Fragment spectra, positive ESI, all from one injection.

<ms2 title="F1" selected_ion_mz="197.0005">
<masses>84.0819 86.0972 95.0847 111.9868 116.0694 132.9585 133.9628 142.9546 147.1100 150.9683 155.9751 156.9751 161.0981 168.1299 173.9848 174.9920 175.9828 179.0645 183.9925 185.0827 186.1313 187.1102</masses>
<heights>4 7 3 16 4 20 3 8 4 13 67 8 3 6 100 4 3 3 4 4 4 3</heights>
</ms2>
Likely inorganic or metal-containing ion. Estimated probability 0.80. Elutes at 1.3 min.

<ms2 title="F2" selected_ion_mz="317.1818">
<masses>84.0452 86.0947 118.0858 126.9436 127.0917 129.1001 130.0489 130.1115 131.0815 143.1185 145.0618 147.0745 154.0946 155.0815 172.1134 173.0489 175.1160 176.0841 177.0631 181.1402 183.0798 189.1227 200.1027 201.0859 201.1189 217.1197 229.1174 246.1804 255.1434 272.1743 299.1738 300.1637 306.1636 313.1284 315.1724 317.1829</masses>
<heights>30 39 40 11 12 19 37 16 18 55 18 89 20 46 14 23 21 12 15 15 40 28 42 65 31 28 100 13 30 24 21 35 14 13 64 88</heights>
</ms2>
Tentative composition C13H25N4O5+. A better scan would help confirm this. Elutes at 1.3 min.

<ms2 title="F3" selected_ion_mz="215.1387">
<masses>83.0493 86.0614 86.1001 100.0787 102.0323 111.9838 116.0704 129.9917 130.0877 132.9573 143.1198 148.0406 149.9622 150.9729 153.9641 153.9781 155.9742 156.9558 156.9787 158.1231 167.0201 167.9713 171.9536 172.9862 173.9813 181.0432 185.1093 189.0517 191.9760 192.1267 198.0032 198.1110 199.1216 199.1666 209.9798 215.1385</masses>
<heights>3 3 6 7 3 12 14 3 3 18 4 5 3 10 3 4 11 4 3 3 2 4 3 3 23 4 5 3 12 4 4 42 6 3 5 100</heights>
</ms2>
Tentative composition C10H19N2O3+. Elutes at 1.3 min.

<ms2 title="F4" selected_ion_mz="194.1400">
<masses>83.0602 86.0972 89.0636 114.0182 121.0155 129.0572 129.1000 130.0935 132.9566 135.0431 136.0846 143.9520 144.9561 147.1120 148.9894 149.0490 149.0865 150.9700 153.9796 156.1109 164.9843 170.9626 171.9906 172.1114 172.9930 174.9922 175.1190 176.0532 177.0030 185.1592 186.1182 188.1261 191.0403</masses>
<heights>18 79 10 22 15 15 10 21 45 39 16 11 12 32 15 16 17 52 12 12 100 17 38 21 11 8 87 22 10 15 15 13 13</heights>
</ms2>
Low-mass fragments fit 86.0972 C5H12N+, 83.0602 C4H7N2+. Elutes at 1.3 min.

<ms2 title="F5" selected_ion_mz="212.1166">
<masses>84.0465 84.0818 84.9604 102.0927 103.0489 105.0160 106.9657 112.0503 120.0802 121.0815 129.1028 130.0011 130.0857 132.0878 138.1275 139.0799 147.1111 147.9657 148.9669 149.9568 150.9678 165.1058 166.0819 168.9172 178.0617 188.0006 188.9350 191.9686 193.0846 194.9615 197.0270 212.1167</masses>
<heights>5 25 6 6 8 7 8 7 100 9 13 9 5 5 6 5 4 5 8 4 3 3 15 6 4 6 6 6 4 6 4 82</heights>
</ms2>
Low-mass fragments fit 138.1275 C9H16N+, 129.1028 C6H13N2O+, 120.0802 C8H10N+. Elutes at 1.3 min.

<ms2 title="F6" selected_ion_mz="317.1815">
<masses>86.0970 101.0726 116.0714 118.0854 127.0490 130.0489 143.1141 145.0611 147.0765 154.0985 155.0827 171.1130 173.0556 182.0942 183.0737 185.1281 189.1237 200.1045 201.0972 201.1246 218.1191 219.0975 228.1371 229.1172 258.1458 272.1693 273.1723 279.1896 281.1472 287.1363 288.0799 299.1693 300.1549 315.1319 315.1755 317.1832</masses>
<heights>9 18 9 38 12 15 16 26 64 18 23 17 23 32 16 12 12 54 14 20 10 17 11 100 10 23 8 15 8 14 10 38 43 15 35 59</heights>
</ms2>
Ion C13H25N4O5+, likely [M+H]+ of C13H24N4O5; structure open. Estimated probability 0.79. Elutes at 1.3 min.
Peaks:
- m/z 86.0970 C5H12N+
- m/z 116.0714 C5H10NO2+
- m/z 145.0611 C5H9N2O3+ (C8H16N2O2 lost)
- m/z 147.0765 C5H11N2O3+ (C8H14N2O2 lost)
- m/z 154.0985 C7H12N3O+ (C6H13NO4 lost)
- m/z 171.1130 C8H15N2O2+ (C5H10N2O3 lost)
- m/z 173.0556 C6H9N2O4+ (C7H16N2O lost)
- m/z 182.0942 C10H14O3+•
- m/z 185.1281 C9H17N2O2+ (C4H8N2O3 lost)
- m/z 189.1237 C8H17N2O3+ (C5H8N2O2 lost)
- m/z 201.1246 C9H17N2O3+ (C4H8N2O2 lost)
- m/z 219.0975 C8H15N2O5+ (C5H10N2 lost)
- m/z 228.1371 C13H16N4+•
- m/z 258.1458 C11H20N3O4+ (C2H5NO lost)
- m/z 287.1363 C11H19N4O5+ (C2H6 lost)
- m/z 300.1549 C13H22N3O5+ (NH3 lost)
- m/z 317.1832 precursor

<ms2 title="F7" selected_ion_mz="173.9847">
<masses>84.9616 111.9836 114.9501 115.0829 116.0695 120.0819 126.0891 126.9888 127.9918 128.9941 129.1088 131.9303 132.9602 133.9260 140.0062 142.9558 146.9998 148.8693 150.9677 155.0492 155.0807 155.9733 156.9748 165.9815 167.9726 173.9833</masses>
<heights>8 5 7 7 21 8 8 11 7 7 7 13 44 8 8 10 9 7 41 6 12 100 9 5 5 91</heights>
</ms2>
Likely inorganic or metal-containing ion. Estimated probability 0.80. Elutes at 1.4 min.

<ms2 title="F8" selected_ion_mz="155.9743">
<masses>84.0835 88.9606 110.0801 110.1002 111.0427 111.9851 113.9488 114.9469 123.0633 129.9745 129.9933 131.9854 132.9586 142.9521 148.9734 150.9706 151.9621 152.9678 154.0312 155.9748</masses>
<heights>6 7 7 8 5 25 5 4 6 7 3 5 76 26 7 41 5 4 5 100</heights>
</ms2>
Likely inorganic or metal-containing ion. Estimated probability 0.80. Elutes at 1.4 min.

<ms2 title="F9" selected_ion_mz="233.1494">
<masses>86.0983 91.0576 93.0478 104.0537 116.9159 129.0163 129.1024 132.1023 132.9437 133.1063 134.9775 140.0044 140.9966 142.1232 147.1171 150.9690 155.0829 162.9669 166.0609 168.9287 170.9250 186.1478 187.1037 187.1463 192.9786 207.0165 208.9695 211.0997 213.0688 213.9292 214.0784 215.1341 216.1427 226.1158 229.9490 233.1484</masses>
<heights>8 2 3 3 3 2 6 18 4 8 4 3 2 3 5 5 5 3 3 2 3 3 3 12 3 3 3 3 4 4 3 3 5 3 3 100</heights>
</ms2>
Tentative composition C10H21N2O4+. Elutes at 1.4 min.

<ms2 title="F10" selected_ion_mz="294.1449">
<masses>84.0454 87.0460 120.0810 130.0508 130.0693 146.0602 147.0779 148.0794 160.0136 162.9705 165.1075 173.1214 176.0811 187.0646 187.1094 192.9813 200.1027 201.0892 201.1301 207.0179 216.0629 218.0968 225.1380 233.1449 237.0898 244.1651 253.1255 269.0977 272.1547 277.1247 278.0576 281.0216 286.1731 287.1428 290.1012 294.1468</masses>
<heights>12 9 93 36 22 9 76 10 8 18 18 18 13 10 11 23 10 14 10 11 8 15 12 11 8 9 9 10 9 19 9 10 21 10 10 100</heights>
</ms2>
[M+H]+ of C14H19N3O4; a weak lead is Phe-Gln, NC(=O)CCC(NC(=O)C(N)Cc1ccccc1)C(=O)O or something close to it. Elutes at 1.4 min.

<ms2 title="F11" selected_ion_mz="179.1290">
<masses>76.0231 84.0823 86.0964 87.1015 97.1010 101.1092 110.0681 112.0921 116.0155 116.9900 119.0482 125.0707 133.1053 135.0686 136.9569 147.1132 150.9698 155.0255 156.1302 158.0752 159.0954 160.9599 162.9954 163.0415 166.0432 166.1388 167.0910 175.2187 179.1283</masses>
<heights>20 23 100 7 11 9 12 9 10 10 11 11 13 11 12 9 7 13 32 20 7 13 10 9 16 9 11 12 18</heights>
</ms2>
Low-mass fragments fit 86.0964 C5H12N+. Elutes at 1.4 min.

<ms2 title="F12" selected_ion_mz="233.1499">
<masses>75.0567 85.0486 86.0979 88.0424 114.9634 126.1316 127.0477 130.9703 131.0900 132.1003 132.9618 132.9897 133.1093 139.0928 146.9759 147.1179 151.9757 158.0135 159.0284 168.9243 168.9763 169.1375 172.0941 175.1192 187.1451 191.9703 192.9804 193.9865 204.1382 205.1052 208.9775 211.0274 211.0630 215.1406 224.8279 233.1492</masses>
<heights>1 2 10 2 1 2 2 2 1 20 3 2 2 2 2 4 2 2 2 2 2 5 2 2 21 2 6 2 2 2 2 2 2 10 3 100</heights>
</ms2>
[M+H]+ of C10H20N2O4; a weak lead is Threonylleucine, CC(C)CC(NC(=O)C(N)C(C)O)C(=O)O or something close to it. Elutes at 1.4 min.

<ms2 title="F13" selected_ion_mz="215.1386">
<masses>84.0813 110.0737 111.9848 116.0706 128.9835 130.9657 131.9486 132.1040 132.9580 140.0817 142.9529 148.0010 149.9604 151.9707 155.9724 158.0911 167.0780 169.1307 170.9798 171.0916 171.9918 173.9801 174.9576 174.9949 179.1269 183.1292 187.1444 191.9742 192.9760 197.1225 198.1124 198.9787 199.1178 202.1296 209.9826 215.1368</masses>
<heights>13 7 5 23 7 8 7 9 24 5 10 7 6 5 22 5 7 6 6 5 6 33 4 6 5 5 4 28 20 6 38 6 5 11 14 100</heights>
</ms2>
Precursor loses NH3 to 198.1124, CO to 187.1444. Low-mass fragments fit 140.0817 C6H10N3O+, 116.0706 C5H10NO2+, 84.0813 C5H10N+. Elutes at 1.4 min.

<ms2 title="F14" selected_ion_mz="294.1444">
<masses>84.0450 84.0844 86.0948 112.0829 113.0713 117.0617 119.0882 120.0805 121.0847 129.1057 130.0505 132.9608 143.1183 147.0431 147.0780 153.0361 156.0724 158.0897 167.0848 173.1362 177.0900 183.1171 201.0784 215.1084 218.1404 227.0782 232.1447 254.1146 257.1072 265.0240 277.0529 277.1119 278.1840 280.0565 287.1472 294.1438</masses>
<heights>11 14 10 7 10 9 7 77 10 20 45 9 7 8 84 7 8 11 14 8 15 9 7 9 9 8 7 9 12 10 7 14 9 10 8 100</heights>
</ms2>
Ion formula C14H20N3O4+; adduct and structure open. Elutes at 1.4 min.

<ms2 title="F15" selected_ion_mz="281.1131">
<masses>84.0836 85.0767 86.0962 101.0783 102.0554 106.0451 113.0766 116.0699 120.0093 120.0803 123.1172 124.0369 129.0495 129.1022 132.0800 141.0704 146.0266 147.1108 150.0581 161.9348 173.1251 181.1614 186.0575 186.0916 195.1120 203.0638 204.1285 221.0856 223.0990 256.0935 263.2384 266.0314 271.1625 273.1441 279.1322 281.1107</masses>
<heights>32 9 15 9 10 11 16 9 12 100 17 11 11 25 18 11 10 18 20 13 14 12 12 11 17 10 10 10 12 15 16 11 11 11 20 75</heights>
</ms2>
Precursor loses C3H2O3 to 195.1120. Low-mass fragments fit 141.0704 C11H9+, 123.1172 C9H15+, 120.0803 C8H10N+, 102.0554 C4H8NO2+, 86.0962 C5H12N+, 85.0767 C4H9N2+. Elutes at 1.4 min.

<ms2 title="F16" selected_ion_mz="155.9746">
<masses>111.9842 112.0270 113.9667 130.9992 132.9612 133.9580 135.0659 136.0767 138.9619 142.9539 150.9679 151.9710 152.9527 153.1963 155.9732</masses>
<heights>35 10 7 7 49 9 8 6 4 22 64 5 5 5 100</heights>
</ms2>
Likely inorganic or metal-containing ion. Estimated probability 0.80. Elutes at 1.4 min.

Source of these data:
Sample origin: Mus musculus
MS platform: maXis
Strain: C57Bl/6
Antibiotics: none
Genotype: wild type
Method: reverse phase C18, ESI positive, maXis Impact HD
Time: 11 months
Extract: ethanol-water (9:1)
Health: NASH, obesity, HCC
Material: feces
Treatment: high-fat diet
Data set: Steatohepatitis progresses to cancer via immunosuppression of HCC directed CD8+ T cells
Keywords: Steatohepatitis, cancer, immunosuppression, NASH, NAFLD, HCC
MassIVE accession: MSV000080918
